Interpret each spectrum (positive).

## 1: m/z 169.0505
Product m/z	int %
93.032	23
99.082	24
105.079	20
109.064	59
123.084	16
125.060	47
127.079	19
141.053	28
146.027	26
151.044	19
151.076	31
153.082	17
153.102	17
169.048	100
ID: Composition C8H9O4+; not identified further. This scan alone may not settle the call. Eluted at 127 s.

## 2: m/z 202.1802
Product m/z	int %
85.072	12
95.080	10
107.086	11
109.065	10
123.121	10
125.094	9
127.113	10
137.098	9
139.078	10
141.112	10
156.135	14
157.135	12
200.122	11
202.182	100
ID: Tentative composition C11H24NO2+. Eluted at 127 s.

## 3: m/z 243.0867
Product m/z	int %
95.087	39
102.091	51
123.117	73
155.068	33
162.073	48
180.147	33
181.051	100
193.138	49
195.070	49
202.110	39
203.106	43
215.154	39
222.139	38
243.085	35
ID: Small ions: 95.087 C7H11+. Eluted at 112 s.

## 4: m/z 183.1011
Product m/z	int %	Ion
95.083	10
101.058	10	C5H9O2+ loss of C5H6O
120.084	10
121.062	9
121.101	14	C9H13+ loss of CH2O3
123.081	17	C8H11O+ loss of C2H4O2
125.061	15	C7H9O2+ loss of C3H6O
127.077	13	C7H11O2+ loss of C3H4O
137.103	16
155.106	15	C9H15O2+ loss of CO
160.069	10
165.091	53	C10H13O2+ loss of H2O
165.146	11
183.099	100
ID: Ion C10H15O3+, likely [M+H]+ of C10H14O3; structure open. Confidence 0.82. Eluted at 115 s.

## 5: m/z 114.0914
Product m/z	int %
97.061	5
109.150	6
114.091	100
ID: Composition C6H12NO+; not identified further. This scan alone may not settle the call. Eluted at 115 s.

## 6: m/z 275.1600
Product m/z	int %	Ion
101.072	10	C4H9N2O+ loss of C8H14O4
111.081	30	C7H11O+ loss of C5H12N2O4
112.082	5
128.106	4	C7H14NO+ loss of C5H9NO4
129.067	12	C5H9N2O2+ loss of C7H14O3
130.051	15	C5H8NO3+ loss of C7H15NO2
147.078	12	C5H11N2O3+ loss of C7H12O2
148.082	4
173.056	5	C6H9N2O4+ loss of C6H14O
239.142	8	C12H19N2O3+ loss of 2 H2O
240.122	7	C12H18NO4+ loss of H2O + NH3
257.151	100	C12H21N2O4+ loss of H2O
258.154	11
275.159	24	precursor
ID: Tentatively N(2)-(3-hydroxy-3-methylhexanoyl)-glutamine, CCCC(C)(O)CC(=O)NC(CCC(N)=O)C(=O)O (C12H22N2O5, [M+H]+). Class: Carboxylic acids and derivatives. Confidence 0.58. Eluted at 118 s.
Ranked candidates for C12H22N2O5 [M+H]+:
- N(2)-(3-hydroxy-3-methylhexanoyl)-glutamine, CCCC(C)(O)CC(=O)NC(CCC(N)=O)C(=O)O 0.58
- other 0.42

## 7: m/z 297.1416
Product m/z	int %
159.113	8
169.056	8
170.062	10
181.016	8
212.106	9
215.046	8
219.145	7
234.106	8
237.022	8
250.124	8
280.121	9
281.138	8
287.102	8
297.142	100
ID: Tentative composition C12H22N2NaO5+. This scan alone may not settle the call. Eluted at 119 s.

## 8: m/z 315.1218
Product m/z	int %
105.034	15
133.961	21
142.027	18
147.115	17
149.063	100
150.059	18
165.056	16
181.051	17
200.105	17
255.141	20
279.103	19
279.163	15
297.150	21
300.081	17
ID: Composition C18H19O5+; not identified further. This scan alone may not settle the call. Much of the strong signal is not assigned to this ion. Eluted at 125 s.

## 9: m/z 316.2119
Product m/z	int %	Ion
102.092	26	C5H12NO+
102.128	1	C6H16N+
123.116	11	C9H15+ loss of C7H15NO5
127.033	2
128.108	2	C7H14NO+ loss of C9H16O4
133.098	2
143.073	1
149.060	9	C9H9O2+ loss of C7H21NO3
158.060	2	C10H8NO+ loss of C6H22O4
185.084	2
199.104	2
224.105	2
255.160	3	C14H23O4+ loss of C2H7NO
316.213	100	precursor
ID: Ion C16H30NO5+, likely [M+H]+ of C16H29NO5; structure open. This scan alone may not settle the call. Confidence 0.78. Eluted at 129 s.
Ranked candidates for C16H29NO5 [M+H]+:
- COC(=O)CCC(=O)OCCN1C(C)(C)CC(O)CC1(C)C 0.09
- CC1(C)CC(OC(=O)CCCC(=O)O)CC(C)(C)N1CCO (in silico) 0.03
- other 0.88

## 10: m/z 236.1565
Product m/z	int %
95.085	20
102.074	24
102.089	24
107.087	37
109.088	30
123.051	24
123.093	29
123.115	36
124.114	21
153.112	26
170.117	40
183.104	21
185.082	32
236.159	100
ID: Not annotated. Eluted at 129 s.

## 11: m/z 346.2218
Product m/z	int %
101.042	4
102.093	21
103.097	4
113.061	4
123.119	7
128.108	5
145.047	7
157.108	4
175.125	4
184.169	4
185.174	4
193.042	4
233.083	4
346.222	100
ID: Neutral losses: C6H10O5 to 184.169. Small ions: 123.119 C9H15+, 102.093 C5H12NO+. Eluted at 113 s.

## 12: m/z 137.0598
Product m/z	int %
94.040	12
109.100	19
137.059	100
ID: Composition C8H9O2+; not identified further. This scan alone may not settle the call. Eluted at 130 s.

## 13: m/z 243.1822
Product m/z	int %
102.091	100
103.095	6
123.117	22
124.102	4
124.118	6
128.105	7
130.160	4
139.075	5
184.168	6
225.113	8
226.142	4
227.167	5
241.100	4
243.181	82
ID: Formula candidates: C11H23N4O2+, score 0.13. Eluted at 120 s.

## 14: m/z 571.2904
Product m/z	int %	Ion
123.046	11
169.064	12
185.019	10
257.104	14
262.110	10
275.152	10
280.123	10
297.012	11
297.143	100
298.141	18
337.094	11	C8H18N4NaO9+
455.866	12
519.173	11
569.251	11
ID: Ion C24H44N4NaO10+, likely [2M+Na]+ of C12H22N2O5; structure open. Class: Carboxylic acids and derivatives. This ion alone may not settle the call. Confidence 0.85. Eluted at 119 s.

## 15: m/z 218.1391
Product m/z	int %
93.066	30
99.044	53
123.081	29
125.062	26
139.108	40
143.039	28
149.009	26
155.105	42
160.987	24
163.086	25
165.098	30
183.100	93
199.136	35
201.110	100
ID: Composition C10H20NO4+; not identified further. Eluted at 122 s.

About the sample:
Study organism: Homo sapiens
MS platform: maXis
Preparation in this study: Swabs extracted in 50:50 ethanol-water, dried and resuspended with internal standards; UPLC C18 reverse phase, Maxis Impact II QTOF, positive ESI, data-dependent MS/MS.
Time: Week 11
Material: shirt swab
Method: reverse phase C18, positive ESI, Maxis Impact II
Dataset: Lululemon clothes study
Keywords: clothes, beauty
MassIVE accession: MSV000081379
